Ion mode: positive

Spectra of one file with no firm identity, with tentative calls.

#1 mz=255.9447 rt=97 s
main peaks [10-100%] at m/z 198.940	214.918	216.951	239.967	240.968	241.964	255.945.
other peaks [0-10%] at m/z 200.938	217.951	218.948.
Reads as inorganic or metal-containing ion. Estimated probability 0.65.

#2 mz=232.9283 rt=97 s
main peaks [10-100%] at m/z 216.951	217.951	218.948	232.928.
Reads as inorganic or metal-containing ion. A better scan would help confirm this. Estimated probability 0.78.

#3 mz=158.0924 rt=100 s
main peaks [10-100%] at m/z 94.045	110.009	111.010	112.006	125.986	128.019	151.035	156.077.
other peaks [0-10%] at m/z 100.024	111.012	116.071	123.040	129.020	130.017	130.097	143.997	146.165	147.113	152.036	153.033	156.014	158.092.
Composition C6H12N3O2+; not identified further. A better scan would help confirm this. Some main peaks are unassigned, so the spectrum may be mixed.

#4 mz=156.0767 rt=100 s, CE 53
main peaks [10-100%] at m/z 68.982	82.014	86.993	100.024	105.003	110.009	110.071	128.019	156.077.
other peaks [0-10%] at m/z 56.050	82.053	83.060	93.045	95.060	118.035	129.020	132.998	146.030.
Composition C6H10N3O2+; not identified further. Some main peaks are unassigned, so the spectrum may be mixed.

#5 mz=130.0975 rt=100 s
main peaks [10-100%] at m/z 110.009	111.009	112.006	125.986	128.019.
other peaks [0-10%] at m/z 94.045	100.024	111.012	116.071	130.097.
Composition C5H12N3O+; not identified further. Possibly formed in the source. Some main peaks are unassigned, so the spectrum may be mixed.

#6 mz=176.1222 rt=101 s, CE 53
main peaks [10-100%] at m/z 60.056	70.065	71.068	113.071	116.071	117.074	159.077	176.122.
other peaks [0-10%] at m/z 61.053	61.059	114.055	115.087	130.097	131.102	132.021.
Likely Arginine, NC(N)=NCCCC(N)C(=O)O (C6H14N4O2, [M+H]+). What was isolated is the M+1 isotope of that ion. Estimated probability 0.86.

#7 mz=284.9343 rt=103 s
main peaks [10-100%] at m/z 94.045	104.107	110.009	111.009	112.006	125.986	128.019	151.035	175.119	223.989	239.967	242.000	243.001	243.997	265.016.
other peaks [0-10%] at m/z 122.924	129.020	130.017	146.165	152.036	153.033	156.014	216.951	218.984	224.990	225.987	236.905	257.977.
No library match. Formula: undetermined.

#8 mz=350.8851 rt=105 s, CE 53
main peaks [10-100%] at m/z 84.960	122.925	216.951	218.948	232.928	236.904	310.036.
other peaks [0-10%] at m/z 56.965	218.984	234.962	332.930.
Reads as inorganic or metal-containing ion. Estimated probability 0.80.

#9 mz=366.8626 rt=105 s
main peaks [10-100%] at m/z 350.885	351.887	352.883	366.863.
Reads as inorganic or metal-containing ion. A better scan would help confirm this. Estimated probability 0.78.

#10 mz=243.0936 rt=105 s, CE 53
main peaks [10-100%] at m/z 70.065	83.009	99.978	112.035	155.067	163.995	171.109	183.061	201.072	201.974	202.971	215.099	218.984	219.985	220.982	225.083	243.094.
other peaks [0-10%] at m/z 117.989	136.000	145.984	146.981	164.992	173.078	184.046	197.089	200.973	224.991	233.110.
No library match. Formula: undetermined. Losses from the precursor: H2O to 225.083, CO to 215.099. By mass alone: 70.065 C4H8N+.

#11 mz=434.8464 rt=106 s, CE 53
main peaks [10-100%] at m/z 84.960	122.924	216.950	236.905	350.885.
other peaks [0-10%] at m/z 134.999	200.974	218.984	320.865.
Reads as inorganic or metal-containing ion. Estimated probability 0.80.

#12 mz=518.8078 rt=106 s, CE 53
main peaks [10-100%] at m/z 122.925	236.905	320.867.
Reads as inorganic or metal-containing ion. Estimated probability 0.80.

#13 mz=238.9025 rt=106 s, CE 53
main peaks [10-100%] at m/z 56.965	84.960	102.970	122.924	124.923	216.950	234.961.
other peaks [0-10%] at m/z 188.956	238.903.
Reads as inorganic or metal-containing ion. Estimated probability 0.80.

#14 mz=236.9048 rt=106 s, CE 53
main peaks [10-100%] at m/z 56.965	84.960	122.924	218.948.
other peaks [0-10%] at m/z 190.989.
Reads as inorganic or metal-containing ion. Estimated probability 0.80.

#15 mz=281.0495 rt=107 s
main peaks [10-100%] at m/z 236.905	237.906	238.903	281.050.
Reads as inorganic or metal-containing ion. A better scan would help confirm this. Estimated probability 0.78.

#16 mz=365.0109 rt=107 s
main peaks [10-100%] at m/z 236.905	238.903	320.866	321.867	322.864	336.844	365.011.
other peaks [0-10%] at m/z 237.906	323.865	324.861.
Reads as inorganic or metal-containing ion. Estimated probability 0.65.

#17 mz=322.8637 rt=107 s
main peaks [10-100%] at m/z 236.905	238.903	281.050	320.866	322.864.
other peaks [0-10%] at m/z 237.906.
Reads as inorganic or metal-containing ion. Estimated probability 0.65.

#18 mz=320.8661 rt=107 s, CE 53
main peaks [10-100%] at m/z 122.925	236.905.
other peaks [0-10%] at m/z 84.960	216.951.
Reads as inorganic or metal-containing ion. Estimated probability 0.80.

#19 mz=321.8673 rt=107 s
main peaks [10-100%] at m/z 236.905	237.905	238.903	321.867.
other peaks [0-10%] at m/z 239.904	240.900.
Reads as inorganic or metal-containing ion. Estimated probability 0.65.
